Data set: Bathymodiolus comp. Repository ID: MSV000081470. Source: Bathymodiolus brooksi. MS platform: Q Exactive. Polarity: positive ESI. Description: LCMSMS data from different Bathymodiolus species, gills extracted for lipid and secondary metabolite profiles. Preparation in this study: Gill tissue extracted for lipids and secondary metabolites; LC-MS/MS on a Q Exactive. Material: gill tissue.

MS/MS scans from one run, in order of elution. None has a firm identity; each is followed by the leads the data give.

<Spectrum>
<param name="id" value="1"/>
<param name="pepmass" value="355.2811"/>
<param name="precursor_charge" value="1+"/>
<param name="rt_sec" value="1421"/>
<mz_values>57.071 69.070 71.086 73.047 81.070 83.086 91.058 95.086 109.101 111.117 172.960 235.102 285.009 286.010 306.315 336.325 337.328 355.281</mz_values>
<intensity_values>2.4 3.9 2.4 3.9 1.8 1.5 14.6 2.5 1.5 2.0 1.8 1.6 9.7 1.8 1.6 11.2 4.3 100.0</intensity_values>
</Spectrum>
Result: Low-mass fragments fit 111.117 C8H15+, 109.101 C8H13+, 95.086 C7H11+, 83.086 C6H11+, 81.070 C6H9+, 71.086 C5H11+, 69.070 C5H9+, 57.071 C4H9+.

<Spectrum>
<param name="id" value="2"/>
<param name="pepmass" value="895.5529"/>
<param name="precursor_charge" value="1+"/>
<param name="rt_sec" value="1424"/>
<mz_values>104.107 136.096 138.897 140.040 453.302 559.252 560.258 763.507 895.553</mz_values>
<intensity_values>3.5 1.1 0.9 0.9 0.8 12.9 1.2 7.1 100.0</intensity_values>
<ion>"" "" "" "" "C29H41O4+" "C28H40NaO10+" "" "" "precursor"</ion>
</Spectrum>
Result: Tentative composition C50H80NaO12+. A better scan would help confirm this.

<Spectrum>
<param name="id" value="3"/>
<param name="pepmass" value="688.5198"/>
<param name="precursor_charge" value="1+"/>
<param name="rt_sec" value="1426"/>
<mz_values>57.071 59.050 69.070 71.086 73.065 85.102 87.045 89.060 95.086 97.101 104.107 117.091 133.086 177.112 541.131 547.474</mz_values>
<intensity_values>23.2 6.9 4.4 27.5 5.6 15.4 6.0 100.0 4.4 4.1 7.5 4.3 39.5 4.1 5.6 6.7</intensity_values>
<ion>"C4H9+" "C3H7O+" "C5H9+" "C5H11+" "C4H9O+" "C6H13+" "C4H7O2+" "C4H9O2+" "C7H11+" "C7H13+" "" "C6H13O2+" "C6H13O3+" "C8H17O4+" "" ""</ion>
</Spectrum>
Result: [M+NH4]+ of C34H70O12; a weak lead is CCCCCCCCCCCCOCCOCCOCCOCCOCCOCCOCCOCCOCCOCCOCCO or something close to it. Likely class: Organooxygen compounds.
Chance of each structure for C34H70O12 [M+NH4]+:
  CCCCCCCCCCCCOCCOCCOCCOCCOCCOCCOCCOCCOCCOCCOCCO, p=0.56
  none of these, p=0.44

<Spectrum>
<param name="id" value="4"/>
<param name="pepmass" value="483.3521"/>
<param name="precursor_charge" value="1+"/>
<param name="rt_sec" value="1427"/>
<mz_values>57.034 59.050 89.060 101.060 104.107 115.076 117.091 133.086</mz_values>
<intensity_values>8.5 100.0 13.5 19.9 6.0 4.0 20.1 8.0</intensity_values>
<ion>"C3H5O+" "C3H7O+" "C4H9O2+" "C5H9O2+" "" "C6H11O2+" "C6H13O2+" "C6H13O3+"</ion>
</Spectrum>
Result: [M+H]+ of C24H50O9; probably PPG (8), CC(O)COC(C)COC(C)COC(C)COC(C)COC(C)COC(C)COC(C)CO or a near isomer. Likely class: Organooxygen compounds.
Chance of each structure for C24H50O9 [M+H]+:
  PPG (8), CC(O)COC(C)COC(C)COC(C)COC(C)COC(C)COC(C)COC(C)CO, p=0.25
  CC(O)COC(C)COC(C)COC(C)COCC(C)OCC(C)OCC(C)OCC(C)O, p=0.12
  none of these, p=0.63

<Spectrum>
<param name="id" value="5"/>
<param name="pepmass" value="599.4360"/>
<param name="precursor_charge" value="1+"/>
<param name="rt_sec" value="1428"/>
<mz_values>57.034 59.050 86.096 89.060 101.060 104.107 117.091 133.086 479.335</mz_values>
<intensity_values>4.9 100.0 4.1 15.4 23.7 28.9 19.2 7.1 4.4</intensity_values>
<ion>"C3H5O+" "C3H7O+" "" "C4H9O2+" "C5H9O2+" "" "C6H13O2+" "C6H13O3+" ""</ion>
</Spectrum>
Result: [M+H]+ of C30H62O11; a weak lead is CC(O)COC(C)COC(C)COC(C)COC(C)COCC(C)OCC(C)OCC(C)OCC(C)OCC(C)O or something close to it. Likely class: Organooxygen compounds.
Chance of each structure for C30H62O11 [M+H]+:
  PPG (10), CC(O)COC(C)COC(C)COC(C)COC(C)COC(C)COC(C)COC(C)COC(C)COC(C)CO, p=0.30
  CC(O)COC(C)COC(C)COC(C)COC(C)COCC(C)OCC(C)OCC(C)OCC(C)OCC(C)O, p=0.09
  none of these, p=0.61

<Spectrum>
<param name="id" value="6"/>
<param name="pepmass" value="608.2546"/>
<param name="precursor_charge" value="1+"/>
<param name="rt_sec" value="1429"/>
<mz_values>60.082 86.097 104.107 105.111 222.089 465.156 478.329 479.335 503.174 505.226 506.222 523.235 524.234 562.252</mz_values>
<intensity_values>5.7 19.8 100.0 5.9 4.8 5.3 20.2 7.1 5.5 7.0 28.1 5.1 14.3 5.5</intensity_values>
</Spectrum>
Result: Low-mass fragments fit 104.107 C5H14NO+, 86.097 C5H12N+. Commonly read as 104.107 (choline), though other structures fit.

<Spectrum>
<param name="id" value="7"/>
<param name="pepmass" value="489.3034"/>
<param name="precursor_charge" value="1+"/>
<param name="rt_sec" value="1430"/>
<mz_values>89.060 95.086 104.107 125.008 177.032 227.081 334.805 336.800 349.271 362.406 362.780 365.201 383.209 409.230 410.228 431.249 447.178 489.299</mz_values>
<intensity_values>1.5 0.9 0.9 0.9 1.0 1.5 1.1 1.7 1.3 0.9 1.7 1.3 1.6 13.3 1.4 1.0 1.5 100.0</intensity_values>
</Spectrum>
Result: Low-mass fragments fit 104.107 C5H14NO+, 95.086 C7H11+, 89.060 C4H9O2+.

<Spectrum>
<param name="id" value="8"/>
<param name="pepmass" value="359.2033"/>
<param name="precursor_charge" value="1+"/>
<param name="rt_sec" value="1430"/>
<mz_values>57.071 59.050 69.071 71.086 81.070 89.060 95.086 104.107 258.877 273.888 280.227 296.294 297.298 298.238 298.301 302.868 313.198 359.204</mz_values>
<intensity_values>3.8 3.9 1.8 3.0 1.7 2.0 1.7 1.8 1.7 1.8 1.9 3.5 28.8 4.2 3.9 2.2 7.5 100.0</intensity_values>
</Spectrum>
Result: Tentative composition C16H32NaO7+. This spectrum alone may not be enough to confirm it.
